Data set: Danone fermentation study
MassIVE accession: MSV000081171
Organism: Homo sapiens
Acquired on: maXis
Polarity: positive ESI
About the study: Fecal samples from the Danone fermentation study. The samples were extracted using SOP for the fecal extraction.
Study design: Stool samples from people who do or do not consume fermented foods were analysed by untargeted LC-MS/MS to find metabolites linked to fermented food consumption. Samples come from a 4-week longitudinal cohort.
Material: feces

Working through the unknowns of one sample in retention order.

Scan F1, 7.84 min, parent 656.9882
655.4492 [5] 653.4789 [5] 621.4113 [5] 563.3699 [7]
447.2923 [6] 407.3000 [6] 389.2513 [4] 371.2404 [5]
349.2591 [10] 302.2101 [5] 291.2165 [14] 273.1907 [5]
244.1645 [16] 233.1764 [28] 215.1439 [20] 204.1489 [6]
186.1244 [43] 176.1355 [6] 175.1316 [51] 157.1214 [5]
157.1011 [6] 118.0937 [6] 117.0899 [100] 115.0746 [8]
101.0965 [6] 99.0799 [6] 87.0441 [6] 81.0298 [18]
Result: Small ions: 157.1011 C12H13+, 99.0799 C6H11O+, 87.0441 C4H7O2+.

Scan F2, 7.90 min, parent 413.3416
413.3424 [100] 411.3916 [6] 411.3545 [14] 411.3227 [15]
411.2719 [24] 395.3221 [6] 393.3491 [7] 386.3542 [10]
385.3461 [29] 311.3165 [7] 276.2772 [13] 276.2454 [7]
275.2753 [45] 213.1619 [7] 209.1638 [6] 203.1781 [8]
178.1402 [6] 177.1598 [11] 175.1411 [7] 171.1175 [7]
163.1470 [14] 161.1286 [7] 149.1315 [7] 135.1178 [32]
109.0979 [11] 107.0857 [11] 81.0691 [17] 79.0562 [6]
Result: Precursor loses CO to 385.3461. Small ions: 163.1470 C12H19+, 149.1315 C11H17+, 107.0857 C8H11+, 81.0691 C6H9+.

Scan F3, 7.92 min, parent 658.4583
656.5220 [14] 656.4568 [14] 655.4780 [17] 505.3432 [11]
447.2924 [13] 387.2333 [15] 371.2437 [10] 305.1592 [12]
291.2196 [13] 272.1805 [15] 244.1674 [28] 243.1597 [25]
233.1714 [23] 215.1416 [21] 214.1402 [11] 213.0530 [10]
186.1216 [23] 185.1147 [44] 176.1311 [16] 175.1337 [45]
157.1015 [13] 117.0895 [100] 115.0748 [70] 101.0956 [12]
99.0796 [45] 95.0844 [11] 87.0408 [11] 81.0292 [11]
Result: Small ions: 115.0748 C6H11O2+, 101.0956 C6H13O+, 95.0844 C7H11+.

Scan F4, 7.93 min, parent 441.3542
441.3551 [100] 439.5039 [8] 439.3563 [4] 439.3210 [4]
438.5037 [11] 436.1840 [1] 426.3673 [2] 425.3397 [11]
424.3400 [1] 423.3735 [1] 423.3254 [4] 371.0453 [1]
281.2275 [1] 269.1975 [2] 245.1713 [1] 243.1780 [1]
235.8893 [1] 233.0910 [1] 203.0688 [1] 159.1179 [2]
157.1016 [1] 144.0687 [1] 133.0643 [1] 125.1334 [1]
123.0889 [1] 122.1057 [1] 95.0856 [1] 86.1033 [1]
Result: Small ions: 95.0856 C7H11+.

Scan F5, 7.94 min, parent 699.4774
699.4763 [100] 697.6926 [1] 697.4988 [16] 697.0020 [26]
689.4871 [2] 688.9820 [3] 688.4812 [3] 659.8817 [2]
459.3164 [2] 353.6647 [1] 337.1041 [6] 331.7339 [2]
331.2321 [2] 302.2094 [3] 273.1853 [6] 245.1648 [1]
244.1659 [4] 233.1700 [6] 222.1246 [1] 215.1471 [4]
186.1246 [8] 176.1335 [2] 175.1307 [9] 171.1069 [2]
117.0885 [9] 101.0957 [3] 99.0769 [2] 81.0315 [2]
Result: Tentative composition C40H68NaO8+. Another ion of the same compound would help confirm this.

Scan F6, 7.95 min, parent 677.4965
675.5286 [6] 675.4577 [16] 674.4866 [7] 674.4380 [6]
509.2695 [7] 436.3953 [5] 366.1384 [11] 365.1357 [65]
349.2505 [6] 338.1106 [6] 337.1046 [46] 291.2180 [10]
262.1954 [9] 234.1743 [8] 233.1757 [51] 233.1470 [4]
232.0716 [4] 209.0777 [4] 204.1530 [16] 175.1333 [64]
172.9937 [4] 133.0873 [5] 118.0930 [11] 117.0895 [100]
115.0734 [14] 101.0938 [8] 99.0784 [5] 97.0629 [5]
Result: Tentative composition C40H69O8+. This scan alone may not settle the call.

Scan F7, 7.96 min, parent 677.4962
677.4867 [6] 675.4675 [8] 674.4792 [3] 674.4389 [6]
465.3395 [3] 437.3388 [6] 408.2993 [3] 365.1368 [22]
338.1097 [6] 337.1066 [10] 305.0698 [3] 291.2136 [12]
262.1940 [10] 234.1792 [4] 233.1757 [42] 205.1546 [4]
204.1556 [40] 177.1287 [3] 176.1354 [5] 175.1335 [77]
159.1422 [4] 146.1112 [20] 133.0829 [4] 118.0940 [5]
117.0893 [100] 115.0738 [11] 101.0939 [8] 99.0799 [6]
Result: Tentative composition C40H69O8+. This scan alone may not settle the call.

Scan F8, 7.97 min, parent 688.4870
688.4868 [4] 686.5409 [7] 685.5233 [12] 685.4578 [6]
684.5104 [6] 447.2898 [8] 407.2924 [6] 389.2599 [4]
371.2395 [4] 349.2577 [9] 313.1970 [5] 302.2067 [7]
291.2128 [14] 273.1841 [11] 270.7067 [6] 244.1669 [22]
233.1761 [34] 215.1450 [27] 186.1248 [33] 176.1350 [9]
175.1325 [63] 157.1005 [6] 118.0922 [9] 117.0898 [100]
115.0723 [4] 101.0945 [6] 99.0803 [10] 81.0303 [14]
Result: Small ions: 157.1005 C12H13+, 99.0803 C6H11O+.
